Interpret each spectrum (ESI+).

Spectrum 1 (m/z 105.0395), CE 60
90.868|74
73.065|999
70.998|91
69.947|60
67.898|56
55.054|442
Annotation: Formula: undetermined. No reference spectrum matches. Elutes at 743 s.

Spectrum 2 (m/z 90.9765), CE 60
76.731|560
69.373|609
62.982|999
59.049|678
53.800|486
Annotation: Reads as inorganic or metal-containing ion. A better scan would help confirm this. (p = 0.78). Elutes at 744 s.

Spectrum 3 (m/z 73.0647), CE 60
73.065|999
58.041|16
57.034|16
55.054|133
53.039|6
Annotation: Likely formula C4H8O ([M+H]+, ion C4H9O+). Class: Organooxygen compounds. (p = 0.95). Elutes at 746 s.
Possible structures for C4H8O [M+H]+ (probability): Butanone, CCC(C)=O, p=0.29; 2-methylpropanal, CC(C)C=O, p=0.11; other, p=0.60
Peak formulas, by exact mass: 55.054 C4H7+; 57.034 C3H5O+; 73.065 precursor

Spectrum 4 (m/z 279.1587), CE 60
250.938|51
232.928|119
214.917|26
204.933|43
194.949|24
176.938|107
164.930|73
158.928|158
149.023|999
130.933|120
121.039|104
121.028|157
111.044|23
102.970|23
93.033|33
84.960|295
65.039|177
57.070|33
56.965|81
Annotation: Tentatively Dibutyl phthalate, CCCCOC(=O)c1ccccc1C(=O)OCCCC or a related isomer (C16H22O4, [M+H]+). Class: Benzene and substituted derivatives. (p = 0.67). Elutes at 746 s.
Possible structures for C16H22O4 [M+H]+ (probability): Dibutyl phthalate, CCCCOC(=O)c1ccccc1C(=O)OCCCC, p=0.67; Diisobutyl phthalate, CC(C)COC(=O)c1ccccc1C(=O)OCC(C)C, p=0.06; other, p=0.27
Peak formulas, by exact mass: 65.039 C5H5+; 121.028 C7H5O2+; 149.023 C8H5O3+

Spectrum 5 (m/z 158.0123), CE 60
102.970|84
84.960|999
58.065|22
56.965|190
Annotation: Reads as inorganic or metal-containing ion. (p = 0.80). Elutes at 748 s.

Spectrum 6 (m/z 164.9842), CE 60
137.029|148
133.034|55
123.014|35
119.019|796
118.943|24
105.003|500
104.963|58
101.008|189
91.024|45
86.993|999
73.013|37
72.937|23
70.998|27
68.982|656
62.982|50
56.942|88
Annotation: Reads as inorganic or metal-containing ion. (p = 0.80) The spectrum may be mixed. Elutes at 750 s.

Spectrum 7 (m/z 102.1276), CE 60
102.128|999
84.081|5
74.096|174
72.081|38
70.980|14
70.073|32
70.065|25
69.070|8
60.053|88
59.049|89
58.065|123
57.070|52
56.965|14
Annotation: [M+H]+ of C6H15N; best candidate, uncertain: Triethylamine, CCN(CC)CC. Class: Organonitrogen compounds. (p = 0.62). Elutes at 752 s.
Possible structures for C6H15N [M+H]+ (probability): Triethylamine, CCN(CC)CC, p=0.62; other, p=0.38
Peak formulas, by exact mass: 57.070 C4H9+; 58.065 C3H8N+; 72.081 C4H10N+; 74.096 C4H12N+; 102.128 precursor

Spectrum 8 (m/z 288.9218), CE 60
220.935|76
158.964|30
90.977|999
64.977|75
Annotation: Reads as inorganic or metal-containing ion. (p = 0.80). Elutes at 752 s.

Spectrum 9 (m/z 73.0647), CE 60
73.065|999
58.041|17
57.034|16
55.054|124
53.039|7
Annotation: Likely formula C4H8O ([M+H]+, ion C4H9O+). Class: Organooxygen compounds. (p = 0.94). Elutes at 755 s.
Possible structures for C4H8O [M+H]+ (probability): Butanone, CCC(C)=O, p=0.29; 2-methylpropanal, CC(C)C=O, p=0.11; other, p=0.60
Peak formulas, by exact mass: 55.054 C4H7+; 57.034 C3H5O+; 73.065 precursor

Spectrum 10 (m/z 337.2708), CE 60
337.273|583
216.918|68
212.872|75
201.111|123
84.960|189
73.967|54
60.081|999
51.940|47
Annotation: By mass alone: 60.081 C3H10N+. Formula: undetermined. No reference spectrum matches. Elutes at 759 s.

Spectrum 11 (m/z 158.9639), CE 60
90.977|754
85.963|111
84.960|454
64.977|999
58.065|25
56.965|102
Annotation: Reads as inorganic or metal-containing ion. (p = 0.80). Elutes at 761 s.

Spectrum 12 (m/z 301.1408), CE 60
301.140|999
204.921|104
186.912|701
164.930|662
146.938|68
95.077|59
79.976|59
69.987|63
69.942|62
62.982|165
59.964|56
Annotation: The ion is C16H22NaO4+. This ion alone may not settle the call. Some main peaks are unassigned, so the spectrum may be mixed. Elutes at 762 s.

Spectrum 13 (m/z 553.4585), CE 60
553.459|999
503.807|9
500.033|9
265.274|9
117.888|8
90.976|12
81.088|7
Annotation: The ion is C35H62NaO3+. This ion alone may not settle the call. Elutes at 762 s.

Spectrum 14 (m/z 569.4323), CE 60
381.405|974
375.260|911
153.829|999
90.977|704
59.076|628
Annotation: The ion is C35H62KO3+. This ion alone may not settle the call. Some main peaks are unassigned, so the spectrum may be mixed. Elutes at 762 s.

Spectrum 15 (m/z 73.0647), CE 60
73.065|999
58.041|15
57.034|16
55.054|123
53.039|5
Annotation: Likely formula C4H8O ([M+H]+, ion C4H9O+). Class: Organooxygen compounds. (p = 0.94). Elutes at 764 s.
Possible structures for C4H8O [M+H]+ (probability): Butanone, CCC(C)=O, p=0.29; 2-methylpropanal, CC(C)C=O, p=0.11; other, p=0.60
Peak formulas, by exact mass: 55.054 C4H7+; 57.034 C3H5O+; 73.065 precursor

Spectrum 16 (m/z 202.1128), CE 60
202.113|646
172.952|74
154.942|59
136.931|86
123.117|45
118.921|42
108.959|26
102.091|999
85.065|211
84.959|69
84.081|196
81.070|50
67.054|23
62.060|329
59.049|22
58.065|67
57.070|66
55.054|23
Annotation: Formula: undetermined. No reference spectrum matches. Elutes at 765 s.

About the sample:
Organism or sample type: Quercus ilex
Acquired on: Thermo Q Exactive Orbitrap
Material: leaf
Time: day 12
Method: positive mode
Treatment: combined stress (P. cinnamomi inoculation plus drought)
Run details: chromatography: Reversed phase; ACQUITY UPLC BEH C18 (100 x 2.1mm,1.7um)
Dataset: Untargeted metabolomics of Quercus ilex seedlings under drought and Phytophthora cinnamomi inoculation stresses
